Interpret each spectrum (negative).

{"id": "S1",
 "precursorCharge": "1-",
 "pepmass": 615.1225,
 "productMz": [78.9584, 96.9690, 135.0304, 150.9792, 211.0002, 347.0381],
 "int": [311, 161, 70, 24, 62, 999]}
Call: Unassigned. RT 4.0 min. CE 35.

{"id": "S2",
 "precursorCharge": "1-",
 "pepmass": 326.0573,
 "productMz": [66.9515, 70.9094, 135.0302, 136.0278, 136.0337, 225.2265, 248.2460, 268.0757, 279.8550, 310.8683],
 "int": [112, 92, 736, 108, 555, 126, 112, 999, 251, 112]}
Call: Likely inorganic or metal-containing ion. This scan alone may not settle the call. RT 4.0 min. CE 35.

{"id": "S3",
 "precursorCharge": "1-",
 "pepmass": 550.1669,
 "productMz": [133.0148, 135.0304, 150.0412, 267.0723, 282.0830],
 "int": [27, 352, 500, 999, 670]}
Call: Unassigned. RT 4.0 min. CE 35.

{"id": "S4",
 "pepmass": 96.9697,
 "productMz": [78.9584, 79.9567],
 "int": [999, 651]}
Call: Ion formula H2O4P-; adduct and structure open. May be an in-source fragment. The spectrum may be mixed. RT 4.0 min. CE 35.
Annotated peaks: 78.9584 = O3P- (H2O lost)

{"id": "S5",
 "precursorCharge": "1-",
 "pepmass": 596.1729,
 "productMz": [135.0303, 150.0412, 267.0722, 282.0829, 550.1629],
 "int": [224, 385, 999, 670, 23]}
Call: Unassigned. RT 4.0 min. CE 35.

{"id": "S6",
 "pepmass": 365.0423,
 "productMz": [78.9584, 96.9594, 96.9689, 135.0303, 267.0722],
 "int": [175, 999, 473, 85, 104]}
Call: Likely inorganic or metal-containing ion. The spectrum may be mixed. RT 4.0 min. CE 35.

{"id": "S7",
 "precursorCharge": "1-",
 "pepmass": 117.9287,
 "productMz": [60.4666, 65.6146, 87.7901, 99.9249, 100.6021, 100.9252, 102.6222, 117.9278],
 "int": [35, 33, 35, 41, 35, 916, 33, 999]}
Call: Likely inorganic or metal-containing ion. This scan alone may not settle the call. RT 4.1 min. CE 35.

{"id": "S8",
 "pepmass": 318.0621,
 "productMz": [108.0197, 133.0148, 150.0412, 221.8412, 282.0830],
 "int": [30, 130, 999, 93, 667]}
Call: [M+Cl]- of C10H13N5O5, probably Guanosine, Nc1nc2c(ncn2C2OC(CO)C(O)C2O)c(=O)[nH]1. Class: Purine nucleosides. RT 4.1 min. CE 35.
Annotated peaks: 282.0830 = C10H12N5O5- (HCl lost); 150.0412 = C5H4N5O-
Candidates for C10H13N5O5 [M+Cl]-, with the chance of each: Guanosine, Nc1nc2c(ncn2C2OC(CO)C(O)C2O)c(=O)[nH]1: 87%; not listed: 13%

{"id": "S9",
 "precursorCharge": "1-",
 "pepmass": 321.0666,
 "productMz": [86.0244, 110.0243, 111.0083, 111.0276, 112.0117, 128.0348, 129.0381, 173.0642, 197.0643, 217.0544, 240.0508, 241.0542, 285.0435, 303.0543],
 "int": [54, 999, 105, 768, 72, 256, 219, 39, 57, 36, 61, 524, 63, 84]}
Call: Ion formula C11H14NO10-; adduct and structure open. What was isolated is the M+1 isotope of that ion. RT 4.1 min. CE 35.

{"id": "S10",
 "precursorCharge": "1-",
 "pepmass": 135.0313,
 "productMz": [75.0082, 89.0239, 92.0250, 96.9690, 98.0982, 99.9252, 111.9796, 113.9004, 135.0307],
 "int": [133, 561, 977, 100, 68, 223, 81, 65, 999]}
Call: Ion formula C5H3N4O-; adduct and structure open. This scan alone may not settle the call. RT 4.1 min. CE 35.

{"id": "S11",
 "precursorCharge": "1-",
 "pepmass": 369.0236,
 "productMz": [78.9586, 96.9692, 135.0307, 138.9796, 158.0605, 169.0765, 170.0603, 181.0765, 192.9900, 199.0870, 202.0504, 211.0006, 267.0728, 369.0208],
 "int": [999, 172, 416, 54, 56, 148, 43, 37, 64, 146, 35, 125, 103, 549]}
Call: [M+Na-2H]- of C10H13N4O8P, probably Inosine-5'-monophosphate, O=c1nc[nH]c2c1ncn2C1OC(COP(=O)(O)O)C(O)C1O. Another ion of the same compound would help confirm this. RT 4.1 min. CE 35.
Annotated peaks: 369.0208 = C10H11N4NaO8P- (precursor); 267.0728 = C10H11N4O5-; 138.9796 = C2H4O5P-; 96.9692 = H2O4P- dihydrogen phosphate; 78.9586 = O3P- metaphosphate

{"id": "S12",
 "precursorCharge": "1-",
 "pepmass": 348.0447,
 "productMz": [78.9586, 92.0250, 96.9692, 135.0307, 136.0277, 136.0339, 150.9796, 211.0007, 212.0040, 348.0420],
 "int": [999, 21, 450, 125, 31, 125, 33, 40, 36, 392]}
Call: [M-H]- of C10H13N4O8P, probably Inosine-5'-monophosphate, O=c1nc[nH]c2c1ncn2C1OC(COP(=O)(O)O)C(O)C1O. What was isolated is the M+1 isotope of that ion. RT 4.2 min. CE 35.

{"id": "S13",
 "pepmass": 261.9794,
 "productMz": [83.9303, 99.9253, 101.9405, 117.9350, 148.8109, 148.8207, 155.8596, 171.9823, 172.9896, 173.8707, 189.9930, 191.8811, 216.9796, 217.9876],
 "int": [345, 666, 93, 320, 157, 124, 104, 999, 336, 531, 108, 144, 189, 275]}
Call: Likely inorganic or metal-containing ion. RT 4.2 min. CE 35.

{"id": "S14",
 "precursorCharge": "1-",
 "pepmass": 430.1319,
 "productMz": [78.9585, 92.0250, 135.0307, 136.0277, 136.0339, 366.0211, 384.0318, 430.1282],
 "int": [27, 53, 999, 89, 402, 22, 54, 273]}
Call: Likely formula C16H22N4O10 ([M-H]-, ion C16H21N4O10-). Class: Purine nucleosides. What was isolated is the M+1 isotope of that ion. RT 4.2 min. CE 35.

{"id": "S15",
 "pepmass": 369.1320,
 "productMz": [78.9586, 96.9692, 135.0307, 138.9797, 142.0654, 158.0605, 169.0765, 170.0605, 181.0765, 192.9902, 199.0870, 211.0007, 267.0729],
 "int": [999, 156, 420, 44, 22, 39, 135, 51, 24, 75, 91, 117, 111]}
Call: Unassigned. The spectrum may be mixed. RT 4.2 min. CE 35.

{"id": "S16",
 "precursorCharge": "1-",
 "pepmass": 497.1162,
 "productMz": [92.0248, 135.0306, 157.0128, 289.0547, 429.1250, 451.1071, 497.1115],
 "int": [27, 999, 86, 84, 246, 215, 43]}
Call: Losses from the precursor: CH2O2 to 451.1071. RT 4.2 min. CE 35.

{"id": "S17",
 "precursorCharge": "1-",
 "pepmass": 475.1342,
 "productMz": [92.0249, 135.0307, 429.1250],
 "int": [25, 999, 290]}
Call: Ion formula C17H23N4O12-; adduct and structure open. Class: Purine nucleosides. RT 4.3 min. CE 35.
Annotated peaks: 429.1250 = C16H21N4O10- (CH2O2 lost); 135.0307 = C5H3N4O-

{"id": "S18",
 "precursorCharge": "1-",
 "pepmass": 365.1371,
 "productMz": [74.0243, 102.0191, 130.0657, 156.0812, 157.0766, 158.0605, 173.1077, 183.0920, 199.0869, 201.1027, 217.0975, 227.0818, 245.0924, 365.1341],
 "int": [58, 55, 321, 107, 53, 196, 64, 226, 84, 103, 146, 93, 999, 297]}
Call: [M-H]- of C17H22N2O7; a weak lead is Tryptophan 2-C-mannoside, NC(Cc1c(C2OC(CO)C(O)C(O)C2O)[nH]c2ccccc12)C(=O)O or something close to it. RT 4.3 min. CE 35.
Annotated peaks: 365.1341 = C17H21N2O7- (precursor); 245.0924 = C13H13N2O3-; 227.0818 = C13H11N2O2-; 217.0975 = C12H13N2O2-; 201.1027 = C12H13N2O-; 199.0869 = C12H11N2O-; 183.0920 = C12H11N2-; 173.1077 = C11H13N2-; 158.0605 = C10H8NO-; 157.0766 = C10H9N2-; 156.0812 = C11H10N-; 130.0657 = C9H8N-; 102.0191 = C3H4NO3-; 74.0243 = C2H4NO2-
Candidates for C17H22N2O7 [M-H]-, with the chance of each: Tryptophan 2-C-mannoside, NC(Cc1c(C2OC(CO)C(O)C(O)C2O)[nH]c2ccccc12)C(=O)O: 38%; O=C(O)C1Cc2c([nH]c3ccccc23)C(C(O)C(O)C(O)C(O)CO)N1: 13%; not listed: 49%

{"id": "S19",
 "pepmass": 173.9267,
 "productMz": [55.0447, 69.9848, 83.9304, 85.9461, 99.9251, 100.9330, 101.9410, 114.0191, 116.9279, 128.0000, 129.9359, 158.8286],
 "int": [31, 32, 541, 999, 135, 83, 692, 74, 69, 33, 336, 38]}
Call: Likely inorganic or metal-containing ion. RT 4.3 min. CE 35.

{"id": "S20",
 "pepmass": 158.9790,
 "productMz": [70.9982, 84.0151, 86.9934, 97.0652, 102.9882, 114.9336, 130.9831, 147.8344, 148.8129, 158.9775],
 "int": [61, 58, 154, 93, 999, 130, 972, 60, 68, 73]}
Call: Probably not a sample metabolite as such: magnesium adduct ion, MgC3H3O6-. RT 4.3 min. CE 35.

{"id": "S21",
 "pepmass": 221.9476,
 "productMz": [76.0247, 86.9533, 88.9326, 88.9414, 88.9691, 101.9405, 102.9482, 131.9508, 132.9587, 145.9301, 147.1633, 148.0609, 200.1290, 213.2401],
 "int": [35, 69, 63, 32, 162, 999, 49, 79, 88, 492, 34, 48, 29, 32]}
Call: Likely inorganic or metal-containing ion. RT 4.3 min. CE 35.

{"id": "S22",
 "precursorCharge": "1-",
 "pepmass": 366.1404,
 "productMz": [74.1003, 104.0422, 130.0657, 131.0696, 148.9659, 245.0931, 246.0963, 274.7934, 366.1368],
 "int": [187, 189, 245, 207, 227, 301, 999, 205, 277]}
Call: Best ion formula, uncertain: C17H21N2O7-. What was isolated is the M+1 isotope of that ion. RT 4.4 min. CE 35.

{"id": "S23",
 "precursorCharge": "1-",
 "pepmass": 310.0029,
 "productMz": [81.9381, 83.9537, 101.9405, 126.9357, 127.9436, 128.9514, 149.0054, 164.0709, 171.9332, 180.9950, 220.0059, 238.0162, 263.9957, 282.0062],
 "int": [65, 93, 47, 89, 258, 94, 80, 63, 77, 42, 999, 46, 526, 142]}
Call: Losses from the precursor: CO to 282.0062, CH2O2 to 263.9957. Tentative formulas, best first: C12H8NO7S-, score 0.29. RT 4.4 min. CE 35.

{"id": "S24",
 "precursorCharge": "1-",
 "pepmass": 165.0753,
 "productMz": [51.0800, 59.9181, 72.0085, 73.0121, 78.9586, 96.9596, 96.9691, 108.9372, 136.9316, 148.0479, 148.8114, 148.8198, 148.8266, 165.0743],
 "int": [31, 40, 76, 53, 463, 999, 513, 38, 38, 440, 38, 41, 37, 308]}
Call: Best ion formula, uncertain: C9H10NO2-. What was isolated is the M+1 isotope of that ion. RT 4.4 min. CE 35.

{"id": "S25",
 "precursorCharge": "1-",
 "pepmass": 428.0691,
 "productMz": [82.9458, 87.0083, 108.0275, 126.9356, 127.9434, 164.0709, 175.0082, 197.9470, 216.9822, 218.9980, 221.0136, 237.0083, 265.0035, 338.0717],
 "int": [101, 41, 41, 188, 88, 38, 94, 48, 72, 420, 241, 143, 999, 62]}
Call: Unknown. RT 4.4 min. CE 35.

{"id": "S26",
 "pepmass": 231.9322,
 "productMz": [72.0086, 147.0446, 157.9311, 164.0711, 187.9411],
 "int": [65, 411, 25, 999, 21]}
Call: Likely inorganic or metal-containing ion. This scan alone may not settle the call. The spectrum may be mixed. RT 4.5 min. CE 35.

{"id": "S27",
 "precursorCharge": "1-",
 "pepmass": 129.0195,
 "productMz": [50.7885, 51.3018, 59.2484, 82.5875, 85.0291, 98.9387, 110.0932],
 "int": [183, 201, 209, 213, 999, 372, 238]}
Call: Ion formula C5H5O4-; adduct and structure open. Much of the strong signal is not assigned to this ion. The spectrum may be mixed. RT 4.5 min. CE 35.

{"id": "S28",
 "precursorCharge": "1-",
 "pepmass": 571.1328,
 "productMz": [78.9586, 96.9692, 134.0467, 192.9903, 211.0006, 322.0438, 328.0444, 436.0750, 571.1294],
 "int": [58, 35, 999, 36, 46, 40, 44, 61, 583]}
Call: [M-H]- of C19H25N8O11P; a weak lead is Nc1ccn(C2OC(COP(=O)(O)OC3C(CO)OC(n4cnc5c(N)ncnc54)C3O)C(O)C2O)c(=O)n1 or something close to it. Class: Pyrimidine nucleotides. RT 4.6 min. CE 35.
Annotated peaks: 571.1294 = C19H24N8O11P- (precursor); 134.0467 = C5H4N5-; 78.9586 = O3P-
Candidates for C19H25N8O11P [M-H]-, with the chance of each: Nc1ccn(C2OC(COP(=O)(O)OC3C(CO)OC(n4cnc5c(N)ncnc54)C3O)C(O)C2O)c(=O)n1: 28%; CpA, Nc1ccn(C2OC(CO)C(OP(=O)(O)OCC3OC(n4cnc5c(N)ncnc54)C(O)C3O)C2O)c(=O)n1: 20%; Nc1ccn(C2OC(CO)C(O)C2OP(=O)(O)OCC2OC(n3cnc4c(N)ncnc43)C(O)C2O)c(=O)n1: 13%; Nc1ccn(C2OC(COP(=O)(O)OC3C(O)C(CO)OC3n3cnc4c(N)ncnc43)C(O)C2O)c(=O)n1: 7%; not listed: 32%

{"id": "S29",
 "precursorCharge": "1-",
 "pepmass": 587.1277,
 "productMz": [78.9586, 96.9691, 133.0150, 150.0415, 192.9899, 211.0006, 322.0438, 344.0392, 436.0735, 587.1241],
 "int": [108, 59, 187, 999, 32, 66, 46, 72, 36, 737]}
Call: [M-H]- of C19H25N8O12P; a weak lead is Nc1ccn(C2OC(COP(=O)(O)OC3C(CO)OC(n4cnc5c(=O)[nH]c(N)nc54)C3O)C(O)C2O)c(=O)n1 or something close to it. RT 4.6 min. CE 35.
Annotated peaks: 587.1241 = C19H24N8O12P- (precursor); 150.0415 = C5H4N5O-; 96.9691 = H2O4P-; 78.9586 = O3P-
Candidates for C19H25N8O12P [M-H]-, with the chance of each: Nc1ccn(C2OC(COP(=O)(O)OC3C(CO)OC(n4cnc5c(=O)[nH]c(N)nc54)C3O)C(O)C2O)c(=O)n1: 42%; Nc1ccn(C2OC(CO)C(OP(=O)(O)OCC3OC(n4cnc5c(=O)[nH]c(N)nc54)C(O)C3O)C2O)c(=O)n1: 24%; N=c1ccn(C2OC(CO)C(O)C2OP(=O)(O)OCC2OC(n3cnc4c(O)nc(=N)[nH]c43)C(O)C2O)c(O)n1: 8%; Nc1ccn(C2OC(COP(=O)(O)OC3C(O)C(CO)OC3n3cnc4c(=O)[nH]c(N)nc43)C(O)C2O)c(=O)n1: 4%; Nc1ccn(C2OC(COP(=O)(O)OCC3OC(n4cnc5c(=O)[nH]c(N)nc54)C(O)C3O)C(O)C2O)c(=O)n1: 4%; not listed: 18%

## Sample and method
Organism: Homo sapiens
Mass spectrometer: Thermo Fusion Tribrid Orbitrap
Treatment: none (non-IBD control)
Clinical group: non-IBD control
Material: colon biopsy
Sample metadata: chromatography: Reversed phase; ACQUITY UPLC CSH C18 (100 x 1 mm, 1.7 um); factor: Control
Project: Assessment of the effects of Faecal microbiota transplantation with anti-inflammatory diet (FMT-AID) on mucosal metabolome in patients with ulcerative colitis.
